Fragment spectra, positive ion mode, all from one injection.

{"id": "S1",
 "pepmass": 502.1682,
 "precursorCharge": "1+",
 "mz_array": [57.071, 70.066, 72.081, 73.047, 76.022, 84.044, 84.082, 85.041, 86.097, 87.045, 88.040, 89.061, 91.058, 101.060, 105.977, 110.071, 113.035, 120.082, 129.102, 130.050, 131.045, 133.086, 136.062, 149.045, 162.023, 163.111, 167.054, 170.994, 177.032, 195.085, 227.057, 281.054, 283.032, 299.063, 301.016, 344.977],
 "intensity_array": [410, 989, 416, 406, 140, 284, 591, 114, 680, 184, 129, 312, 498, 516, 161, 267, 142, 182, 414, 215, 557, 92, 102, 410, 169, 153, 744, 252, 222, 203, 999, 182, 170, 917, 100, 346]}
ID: Fragments with one fitting formula: 149.045 C5H9O5+, 136.062 C5H6N5+, 133.086 C6H13O3+, 130.050 C5H8NO3+, 120.082 C8H10N+, 113.035 C4H5N2O2+, 89.061 C4H9O2+, 88.040 C3H6NO2+, 87.045 C4H7O2+, 86.097 C5H12N+, 84.044 C4H6NO+, 72.081 C4H10N+, 70.066 C4H8N+, 57.071 C4H9+. Commonly read as 120.082 (phenylalanine immonium), 89.061 (polyethylene glycol unit), 86.097 (leucine or isoleucine immonium), though other structures fit.

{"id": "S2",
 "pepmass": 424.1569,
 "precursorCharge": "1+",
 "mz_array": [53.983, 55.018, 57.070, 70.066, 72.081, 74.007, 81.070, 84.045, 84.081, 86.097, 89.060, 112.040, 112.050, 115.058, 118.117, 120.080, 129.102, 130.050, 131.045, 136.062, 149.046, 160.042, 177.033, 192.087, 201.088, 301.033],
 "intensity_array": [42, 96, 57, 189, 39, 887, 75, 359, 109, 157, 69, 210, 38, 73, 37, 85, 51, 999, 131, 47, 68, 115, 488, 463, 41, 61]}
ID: Fragments with one fitting formula: 130.050 C5H8NO3+, 112.040 C5H6NO2+, 89.060 C4H9O2+, 86.097 C5H12N+, 84.081 C5H10N+, 84.045 C4H6NO+, 81.070 C6H9+, 70.066 C4H8N+, 57.070 C4H9+, 55.018 C3H3O+. Commonly read as 86.097 (leucine or isoleucine immonium), 84.045 (glutamate or glutamine fragment), 70.066 (proline immonium), though other structures fit. Candidate ion formulas, none certain: C16H30N3O6S2+ (83% of fragment height).

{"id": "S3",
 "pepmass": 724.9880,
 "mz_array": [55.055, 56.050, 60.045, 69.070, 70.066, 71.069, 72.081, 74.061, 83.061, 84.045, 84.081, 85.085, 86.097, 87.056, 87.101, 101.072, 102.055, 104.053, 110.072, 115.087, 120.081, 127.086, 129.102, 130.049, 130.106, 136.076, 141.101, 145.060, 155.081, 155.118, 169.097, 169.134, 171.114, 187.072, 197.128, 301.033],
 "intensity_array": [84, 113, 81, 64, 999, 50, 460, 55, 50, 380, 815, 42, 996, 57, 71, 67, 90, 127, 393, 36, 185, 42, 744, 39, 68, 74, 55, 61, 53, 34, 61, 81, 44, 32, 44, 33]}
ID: Fragments with one fitting formula: 169.134 C9H17N2O+, 120.081 C8H10N+, 110.072 C5H8N3+, 102.055 C4H8NO2+, 101.072 C4H9N2O+, 87.056 C3H7N2O+, 86.097 C5H12N+, 84.081 C5H10N+, 84.045 C4H6NO+, 83.061 C4H7N2+, 74.061 C3H8NO+, 72.081 C4H10N+, 70.066 C4H8N+, 69.070 C5H9+, 60.045 C2H6NO+, 56.050 C3H6N+, 55.055 C4H7+. Commonly read as 120.081 (phenylalanine immonium), 110.072 (histidine immonium), 86.097 (leucine or isoleucine immonium), though other structures fit.

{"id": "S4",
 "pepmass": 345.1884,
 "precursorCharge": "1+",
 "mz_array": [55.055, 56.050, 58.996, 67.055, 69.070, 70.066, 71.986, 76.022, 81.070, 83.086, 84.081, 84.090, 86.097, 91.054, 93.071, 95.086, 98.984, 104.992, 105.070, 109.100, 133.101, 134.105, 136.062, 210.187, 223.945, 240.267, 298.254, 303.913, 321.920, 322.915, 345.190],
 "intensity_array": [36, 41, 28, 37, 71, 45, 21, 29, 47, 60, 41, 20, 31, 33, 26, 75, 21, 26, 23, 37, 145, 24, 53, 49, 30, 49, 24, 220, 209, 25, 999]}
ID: Fragments with one fitting formula: 136.062 C5H6N5+, 133.101 C10H13+, 105.070 C8H9+, 95.086 C7H11+, 91.054 C7H7+, 86.097 C5H12N+, 84.081 C5H10N+, 83.086 C6H11+, 81.070 C6H9+, 70.066 C4H8N+, 69.070 C5H9+, 67.055 C5H7+, 56.050 C3H6N+, 55.055 C4H7+. Commonly read as 136.062 (protonated adenine), 84.081 (lysine or pipecolate immonium), 70.066 (proline immonium), though other structures fit.

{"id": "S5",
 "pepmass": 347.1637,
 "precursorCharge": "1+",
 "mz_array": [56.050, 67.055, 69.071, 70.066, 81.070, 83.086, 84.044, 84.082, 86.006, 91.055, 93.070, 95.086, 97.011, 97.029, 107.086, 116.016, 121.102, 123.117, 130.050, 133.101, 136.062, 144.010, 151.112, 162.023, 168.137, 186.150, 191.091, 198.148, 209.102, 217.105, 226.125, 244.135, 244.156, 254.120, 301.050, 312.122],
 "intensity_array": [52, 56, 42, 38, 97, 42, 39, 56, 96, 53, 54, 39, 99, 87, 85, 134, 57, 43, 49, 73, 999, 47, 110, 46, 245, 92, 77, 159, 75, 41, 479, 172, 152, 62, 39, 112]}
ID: Tentative composition C15H27N2O5S+. The call may need more than this one scan. Estimated probability 0.58.
Peaks:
- 244.156 C12H22NO4+
- 244.135 C15H18NO2+
- 217.105 C14H17S+
- 191.091 C12H15S+
- 186.150 C10H20NO2+
- 162.023 C5H8NO3S+
- 151.112 C10H15O+
- 136.062 C4H10NO4+
- 133.101 C10H13+
- 130.050 C5H8NO3+
- 123.117 C9H15+
- 121.102 C9H13+
- 116.016 C4H6NOS+
- 107.086 C8H11+
- 97.029 C5H5O2+
- 97.011 C5H5S+
- 93.070 C7H9+
- 91.055 C7H7+
- 86.006 C3H4NS+
- 84.082 C5H10N+
- 83.086 C6H11+
- 81.070 C6H9+
- 69.071 C5H9+
- 67.055 C5H7+
- 56.050 C3H6N+

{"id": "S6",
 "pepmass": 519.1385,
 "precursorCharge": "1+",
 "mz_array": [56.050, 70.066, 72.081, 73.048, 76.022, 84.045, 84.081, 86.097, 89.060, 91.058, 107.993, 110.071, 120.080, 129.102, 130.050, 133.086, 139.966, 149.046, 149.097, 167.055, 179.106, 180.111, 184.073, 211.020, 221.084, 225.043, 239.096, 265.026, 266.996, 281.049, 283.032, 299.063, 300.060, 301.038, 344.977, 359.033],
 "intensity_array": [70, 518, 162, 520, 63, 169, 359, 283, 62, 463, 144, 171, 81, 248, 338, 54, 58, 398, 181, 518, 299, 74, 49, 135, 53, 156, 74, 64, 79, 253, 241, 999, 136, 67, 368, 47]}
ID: Fragments with one fitting formula: 149.097 C10H13O+, 133.086 C6H13O3+, 130.050 C5H8NO3+, 89.060 C4H9O2+, 86.097 C5H12N+, 84.081 C5H10N+, 84.045 C4H6NO+, 72.081 C4H10N+, 70.066 C4H8N+, 56.050 C3H6N+. Commonly read as 84.081 (lysine or pipecolate immonium), 84.045 (glutamate or glutamine fragment), 70.066 (proline immonium), though other structures fit.

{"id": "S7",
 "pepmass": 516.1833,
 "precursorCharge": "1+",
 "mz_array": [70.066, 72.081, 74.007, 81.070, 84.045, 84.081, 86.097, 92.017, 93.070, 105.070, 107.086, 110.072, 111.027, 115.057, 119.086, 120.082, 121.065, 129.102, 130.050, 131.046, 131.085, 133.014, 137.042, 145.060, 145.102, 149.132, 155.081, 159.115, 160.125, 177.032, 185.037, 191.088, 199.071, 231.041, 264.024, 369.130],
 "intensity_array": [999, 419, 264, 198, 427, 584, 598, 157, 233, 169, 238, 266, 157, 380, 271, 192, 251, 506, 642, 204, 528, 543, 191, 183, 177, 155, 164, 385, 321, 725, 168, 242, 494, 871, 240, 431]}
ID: Fragments with one fitting formula: 145.102 C11H13+, 130.050 C5H8NO3+, 121.065 C8H9O+, 120.082 C8H10N+, 119.086 C9H11+, 110.072 C5H8N3+, 107.086 C8H11+, 105.070 C8H9+, 93.070 C7H9+, 86.097 C5H12N+, 84.081 C5H10N+, 84.045 C4H6NO+, 81.070 C6H9+, 72.081 C4H10N+, 70.066 C4H8N+. Commonly read as 120.082 (phenylalanine immonium), 110.072 (histidine immonium), 86.097 (leucine or isoleucine immonium), though other structures fit.

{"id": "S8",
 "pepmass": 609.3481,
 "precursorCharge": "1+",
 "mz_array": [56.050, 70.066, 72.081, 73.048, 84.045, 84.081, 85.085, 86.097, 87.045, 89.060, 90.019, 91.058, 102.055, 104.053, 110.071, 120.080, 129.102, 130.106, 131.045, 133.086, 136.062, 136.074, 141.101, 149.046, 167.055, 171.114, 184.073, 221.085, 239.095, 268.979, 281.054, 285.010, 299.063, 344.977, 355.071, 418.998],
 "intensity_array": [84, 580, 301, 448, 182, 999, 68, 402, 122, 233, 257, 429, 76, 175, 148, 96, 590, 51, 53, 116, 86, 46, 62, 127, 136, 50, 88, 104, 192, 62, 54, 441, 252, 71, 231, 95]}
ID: Fragments with one fitting formula: 171.114 C8H15N2O2+, 136.062 C5H6N5+, 133.086 C6H13O3+, 110.071 C5H8N3+, 102.055 C4H8NO2+, 89.060 C4H9O2+, 87.045 C4H7O2+, 86.097 C5H12N+, 84.081 C5H10N+, 84.045 C4H6NO+, 72.081 C4H10N+, 70.066 C4H8N+, 56.050 C3H6N+. Commonly read as 89.060 (polyethylene glycol unit), 84.081 (lysine or pipecolate immonium), 84.045 (glutamate or glutamine fragment), though other structures fit.

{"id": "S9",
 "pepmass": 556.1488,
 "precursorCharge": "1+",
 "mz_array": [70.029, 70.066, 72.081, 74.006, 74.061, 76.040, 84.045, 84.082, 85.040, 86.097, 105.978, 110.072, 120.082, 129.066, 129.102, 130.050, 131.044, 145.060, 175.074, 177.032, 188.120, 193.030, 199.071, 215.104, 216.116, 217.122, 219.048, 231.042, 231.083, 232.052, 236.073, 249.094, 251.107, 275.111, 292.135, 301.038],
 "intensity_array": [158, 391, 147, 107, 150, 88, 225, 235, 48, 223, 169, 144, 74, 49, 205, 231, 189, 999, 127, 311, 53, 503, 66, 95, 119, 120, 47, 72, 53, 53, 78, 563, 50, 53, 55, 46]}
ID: Fragments with one fitting formula: 130.050 C5H8NO3+, 120.082 C8H10N+, 110.072 C5H8N3+, 86.097 C5H12N+, 84.082 C5H10N+, 84.045 C4H6NO+, 76.040 C2H6NO2+, 74.061 C3H8NO+, 72.081 C4H10N+, 70.066 C4H8N+, 70.029 C3H4NO+. Commonly read as 86.097 (leucine or isoleucine immonium), 84.082 (lysine or pipecolate immonium), 84.045 (glutamate or glutamine fragment), though other structures fit.

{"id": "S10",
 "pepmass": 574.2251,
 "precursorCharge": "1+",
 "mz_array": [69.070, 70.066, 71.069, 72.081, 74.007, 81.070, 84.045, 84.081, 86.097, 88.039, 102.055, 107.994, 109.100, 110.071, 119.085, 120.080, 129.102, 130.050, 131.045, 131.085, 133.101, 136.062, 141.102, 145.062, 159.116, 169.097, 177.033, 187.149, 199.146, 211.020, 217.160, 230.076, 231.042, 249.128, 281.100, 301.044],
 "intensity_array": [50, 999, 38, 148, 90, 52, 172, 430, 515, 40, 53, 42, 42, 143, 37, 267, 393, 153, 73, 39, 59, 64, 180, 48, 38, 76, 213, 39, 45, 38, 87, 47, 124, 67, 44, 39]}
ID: Fragments with one fitting formula: 136.062 C5H6N5+, 130.050 C5H8NO3+, 102.055 C4H8NO2+, 86.097 C5H12N+, 84.081 C5H10N+, 84.045 C4H6NO+, 81.070 C6H9+, 72.081 C4H10N+, 70.066 C4H8N+. Commonly read as 86.097 (leucine or isoleucine immonium), 84.081 (lysine or pipecolate immonium), 84.045 (glutamate or glutamine fragment), though other structures fit.

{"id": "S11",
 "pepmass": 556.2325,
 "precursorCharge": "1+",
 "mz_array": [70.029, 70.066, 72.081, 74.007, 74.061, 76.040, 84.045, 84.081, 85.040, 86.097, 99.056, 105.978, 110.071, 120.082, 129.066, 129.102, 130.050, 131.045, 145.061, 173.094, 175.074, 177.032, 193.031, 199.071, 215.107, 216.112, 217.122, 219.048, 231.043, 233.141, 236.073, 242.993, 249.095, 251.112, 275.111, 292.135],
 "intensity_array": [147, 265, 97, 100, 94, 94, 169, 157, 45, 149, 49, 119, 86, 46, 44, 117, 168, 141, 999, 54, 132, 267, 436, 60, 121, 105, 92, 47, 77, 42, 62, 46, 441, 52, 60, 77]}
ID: Candidate ion formulas, none certain: C26H31FN7O6+ (96% of fragment height). If right, neutral C26H30FN7O6, [M+H]+. If C26H31FN7O6+: assigned ions: 275.111 C8H15N6O5+, 249.095 C6H13N6O5+, 236.073 C12H11FNO3+, 217.122 C7H14FN6O+, 193.031 C10H6FO3+, 145.061 C5H9N2O3+, 131.045 C4H7N2O3+, 130.050 C5H8NO3+, 129.102 C6H13N2O+, 129.066 C5H9N2O2+, 110.071 C5H8N3+, 105.978 CNO5+, 99.056 C4H7N2O+, 86.097 C5H12N+, 85.040 C3H5N2O+, 84.081 C5H10N+, 84.045 C4H6NO+, 76.040 C2H6NO2+, 74.061 C3H8NO+, 72.081 C4H10N+, 70.066 C4H8N+, 70.029 C3H4NO+.

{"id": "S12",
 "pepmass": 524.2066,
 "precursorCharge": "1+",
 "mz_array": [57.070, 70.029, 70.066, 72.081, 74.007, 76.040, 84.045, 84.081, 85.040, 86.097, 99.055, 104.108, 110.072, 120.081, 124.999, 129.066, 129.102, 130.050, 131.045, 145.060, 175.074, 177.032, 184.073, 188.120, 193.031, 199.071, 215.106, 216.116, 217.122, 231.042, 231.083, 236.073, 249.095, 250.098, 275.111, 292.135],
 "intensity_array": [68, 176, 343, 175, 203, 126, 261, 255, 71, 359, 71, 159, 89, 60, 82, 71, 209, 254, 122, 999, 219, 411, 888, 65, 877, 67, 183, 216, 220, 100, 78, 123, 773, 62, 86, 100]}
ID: Fragments with one fitting formula: 130.050 C5H8NO3+, 120.081 C8H10N+, 110.072 C5H8N3+, 104.108 C5H14NO+, 86.097 C5H12N+, 85.040 C3H5N2O+, 84.081 C5H10N+, 84.045 C4H6NO+, 76.040 C2H6NO2+, 72.081 C4H10N+, 70.066 C4H8N+, 70.029 C3H4NO+, 57.070 C4H9+. Commonly read as 104.108 (choline), 84.081 (lysine or pipecolate immonium), 84.045 (glutamate or glutamine fragment), though other structures fit.

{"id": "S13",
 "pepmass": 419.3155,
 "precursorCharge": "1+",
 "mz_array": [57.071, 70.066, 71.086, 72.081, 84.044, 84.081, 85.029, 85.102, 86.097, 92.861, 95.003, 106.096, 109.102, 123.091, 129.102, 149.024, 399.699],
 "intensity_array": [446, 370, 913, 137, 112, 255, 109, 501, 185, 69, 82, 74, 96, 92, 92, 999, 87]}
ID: Fragments with one fitting formula: 109.102 C8H13+, 86.097 C5H12N+, 85.102 C6H13+, 85.029 C4H5O2+, 84.081 C5H10N+, 84.044 C4H6NO+, 72.081 C4H10N+, 71.086 C5H11+, 70.066 C4H8N+, 57.071 C4H9+. Commonly read as 86.097 (leucine or isoleucine immonium), 84.081 (lysine or pipecolate immonium), 70.066 (proline immonium), though other structures fit.

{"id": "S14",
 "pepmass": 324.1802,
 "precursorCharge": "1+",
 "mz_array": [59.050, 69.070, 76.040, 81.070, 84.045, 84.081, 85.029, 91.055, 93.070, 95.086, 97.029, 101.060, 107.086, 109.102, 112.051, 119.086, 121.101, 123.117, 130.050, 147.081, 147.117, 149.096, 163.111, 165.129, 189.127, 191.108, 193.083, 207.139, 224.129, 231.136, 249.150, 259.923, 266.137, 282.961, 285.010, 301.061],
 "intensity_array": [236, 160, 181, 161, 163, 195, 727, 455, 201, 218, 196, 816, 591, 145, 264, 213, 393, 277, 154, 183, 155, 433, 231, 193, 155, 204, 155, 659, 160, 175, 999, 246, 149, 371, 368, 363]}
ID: Tentative composition C17H26NO5+. Estimated probability 0.90.
Peaks:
- 249.150 C15H21O3+ (C2H5NO2 lost)
- 224.129 C12H18NO3+
- 207.139 C13H19O2+
- 191.108 C12H15O2+
- 165.129 C11H17O+
- 149.096 C10H13O+
- 147.117 C11H15+
- 147.081 C10H11O+
- 123.117 C9H15+
- 121.101 C9H13+
- 119.086 C9H11+
- 109.102 C8H13+
- 107.086 C8H11+
- 101.060 C5H9O2+
- 97.029 C5H5O2+
- 95.086 C7H11+
- 93.070 C7H9+
- 91.055 C7H7+
- 85.029 C4H5O2+
- 81.070 C6H9+
- 69.070 C5H9+
- 59.050 C3H7O+
Chance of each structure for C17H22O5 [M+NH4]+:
- CC=C(COC(C)=O)C(=O)OC1C=C(C=O)C(C)(C)C=C1C 0.18
- CC(=O)OCC(C)=CC(=O)OC1C=C(C=O)C(C)(C)C=C1C 0.06
- CC(=O)OCC=C(C)C(=O)OC1C=C(C=O)C(C)(C)C=C1C 0.04
- something else 0.72

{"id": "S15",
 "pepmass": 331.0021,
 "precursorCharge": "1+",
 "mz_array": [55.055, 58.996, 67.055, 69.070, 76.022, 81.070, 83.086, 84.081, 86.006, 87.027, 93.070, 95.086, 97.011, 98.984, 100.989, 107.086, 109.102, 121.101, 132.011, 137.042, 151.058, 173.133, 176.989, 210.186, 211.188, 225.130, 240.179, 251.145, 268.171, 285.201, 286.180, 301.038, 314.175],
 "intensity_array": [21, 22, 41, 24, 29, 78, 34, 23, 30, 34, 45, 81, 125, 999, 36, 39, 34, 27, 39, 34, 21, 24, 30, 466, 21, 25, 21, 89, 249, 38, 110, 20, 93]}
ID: Fragments with one fitting formula: 95.086 C7H11+, 81.070 C6H9+.

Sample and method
Source given for the study: Rattus norvegicus
MS platform: Thermo Q Exactive HF-X Orbitrap
Method: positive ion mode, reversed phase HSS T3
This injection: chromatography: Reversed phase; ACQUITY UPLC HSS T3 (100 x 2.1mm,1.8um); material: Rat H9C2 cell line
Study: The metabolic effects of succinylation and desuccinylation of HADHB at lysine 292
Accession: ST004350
